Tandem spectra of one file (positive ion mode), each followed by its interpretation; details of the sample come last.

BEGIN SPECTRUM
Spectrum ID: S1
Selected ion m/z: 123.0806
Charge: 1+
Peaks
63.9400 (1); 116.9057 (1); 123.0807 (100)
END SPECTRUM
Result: Ion formula C8H11O+; adduct and structure open. This scan alone may not settle the call. Retention time: 7.3 min.

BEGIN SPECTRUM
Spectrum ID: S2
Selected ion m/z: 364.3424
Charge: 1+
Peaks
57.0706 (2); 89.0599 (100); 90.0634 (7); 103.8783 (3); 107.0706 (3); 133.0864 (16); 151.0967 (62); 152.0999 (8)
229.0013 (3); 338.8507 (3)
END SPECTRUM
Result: Tentatively 2-[2-(2-tetradecoxyethoxy)ethoxy]ethanol, CCCCCCCCCCCCCCOCCOCCOCCO or a related isomer (C20H42O4, [M+NH4]+). Likely class: Organooxygen compounds. (p = 0.59). Retention time: 7.1 min.
Peaks: 151.0967: C6H15O4+
Ranked candidates for C20H42O4 [M+NH4]+: 2-[2-(2-tetradecoxyethoxy)ethoxy]ethanol, CCCCCCCCCCCCCCOCCOCCOCCO (59%); not listed (41%)

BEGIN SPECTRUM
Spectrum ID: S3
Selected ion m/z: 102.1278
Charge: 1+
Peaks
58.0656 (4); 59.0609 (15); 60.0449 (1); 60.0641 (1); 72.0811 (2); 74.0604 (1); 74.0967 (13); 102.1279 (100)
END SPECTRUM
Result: Ion formula C6H16N+; adduct and structure open. Likely class: Organonitrogen compounds. (p = 0.97). Retention time: 7.2 min.
Peaks: 58.0656: C3H8N+ loss of C3H8; 72.0811: C4H10N+ loss of C2H6; 74.0967: C4H12N+ loss of C2H4; 102.1279: precursor

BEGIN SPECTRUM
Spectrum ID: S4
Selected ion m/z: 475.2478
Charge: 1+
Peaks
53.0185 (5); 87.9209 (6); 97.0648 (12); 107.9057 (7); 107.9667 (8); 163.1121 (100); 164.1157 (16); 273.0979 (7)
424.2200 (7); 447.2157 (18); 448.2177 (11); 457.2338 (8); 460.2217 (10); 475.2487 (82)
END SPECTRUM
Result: Neutral losses: C2H4 to 447.2157. By mass alone: 163.1121 C11H15O+, 97.0648 C6H9O+. Ranked ion formulas (unconfirmed): C23H40O8P+ 0.39; C22H39N2O7S+ 0.24. Retention time: 7.1 min.

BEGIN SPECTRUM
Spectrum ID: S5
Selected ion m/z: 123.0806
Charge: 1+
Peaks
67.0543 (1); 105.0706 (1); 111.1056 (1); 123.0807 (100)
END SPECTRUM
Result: Ion C8H11O+, likely [M+H]+ of C8H10O; structure open. (p = 0.76). Retention time: 7.2 min.
Peaks: 67.0543: C5H7+ loss of C3H4O; 105.0706: C8H9+ loss of H2O
Ranked candidates for C8H10O [M+H]+: tricyclo[3.2.1.02,7]oct-3-en-6-ol, OC1C2C=CC3C(C2)C13 (5%); 4-methylcyclohepta-2,4,6-trien-1-ol, CC1=CC=CC(O)C=C1 (5%); bicyclo[3.2.1]oct-6-en-2-one, O=C1CCC2C=CC1C2 (5%); not listed (85%)

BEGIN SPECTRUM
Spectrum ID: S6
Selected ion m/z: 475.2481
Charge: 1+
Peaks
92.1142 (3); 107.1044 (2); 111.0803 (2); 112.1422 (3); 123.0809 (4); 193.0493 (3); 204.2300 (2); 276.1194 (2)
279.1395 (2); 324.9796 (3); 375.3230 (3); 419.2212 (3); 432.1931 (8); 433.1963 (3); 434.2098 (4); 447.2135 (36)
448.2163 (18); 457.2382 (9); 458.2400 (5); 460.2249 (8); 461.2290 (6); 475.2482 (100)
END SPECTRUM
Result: Ion formula probably C30H35O5+. This ion alone may not settle the call. Retention time: 7.3 min.

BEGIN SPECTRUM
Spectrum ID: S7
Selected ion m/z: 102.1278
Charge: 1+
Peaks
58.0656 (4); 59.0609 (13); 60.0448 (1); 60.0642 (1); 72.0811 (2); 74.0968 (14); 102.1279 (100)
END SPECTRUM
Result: [M+H]+ of C6H15N, probably Triethylamine, CCN(CC)CC. (p = 0.80). Retention time: 7.3 min.
Peaks: 58.0656: C3H8N+ loss of C3H8; 72.0811: C4H10N+ loss of C2H6; 74.0968: C4H12N+ loss of C2H4; 102.1279: precursor
Ranked candidates for C6H15N [M+H]+: Triethylamine, CCN(CC)CC (80%); not listed (20%)

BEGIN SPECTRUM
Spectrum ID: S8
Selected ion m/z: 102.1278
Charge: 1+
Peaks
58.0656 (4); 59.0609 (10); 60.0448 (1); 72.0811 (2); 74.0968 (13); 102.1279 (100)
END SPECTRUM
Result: [M+H]+ of C6H15N, probably Triethylamine, CCN(CC)CC. Likely class: Organonitrogen compounds. (p = 0.72). Retention time: 7.3 min.
Peaks: 58.0656: C3H8N+ loss of C3H8; 72.0811: C4H10N+ loss of C2H6; 74.0968: C4H12N+ loss of C2H4; 102.1279: precursor
Ranked candidates for C6H15N [M+H]+: Triethylamine, CCN(CC)CC (72%); not listed (28%)

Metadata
Source: Homo sapiens
MS platform: Q Exactive
Preparation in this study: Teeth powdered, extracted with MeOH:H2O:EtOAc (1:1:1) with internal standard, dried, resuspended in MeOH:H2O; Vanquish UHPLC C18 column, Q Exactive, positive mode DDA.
Treatment: peroxymonosulfate bleaching
Material: tooth crown (enamel and dentin)
Method: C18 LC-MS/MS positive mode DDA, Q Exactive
Study: phase 3 300 human teeth samples
